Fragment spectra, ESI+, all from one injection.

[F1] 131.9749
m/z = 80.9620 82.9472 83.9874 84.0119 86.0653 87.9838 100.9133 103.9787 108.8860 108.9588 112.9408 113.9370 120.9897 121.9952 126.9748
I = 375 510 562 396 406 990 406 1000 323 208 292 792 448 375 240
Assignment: Reads as inorganic or metal-containing ion. It comes off at 0.6 min.

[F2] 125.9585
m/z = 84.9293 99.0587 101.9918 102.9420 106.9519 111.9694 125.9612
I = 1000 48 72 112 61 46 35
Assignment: Reads as inorganic or metal-containing ion. It comes off at 0.9 min.

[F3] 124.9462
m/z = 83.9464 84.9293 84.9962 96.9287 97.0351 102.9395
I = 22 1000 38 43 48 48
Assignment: Reads as inorganic or metal-containing ion. It comes off at 1.0 min.

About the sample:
Instrument: maXis
Run type: blank
Dataset: 20200205 FecalKit LCMS Evaluation
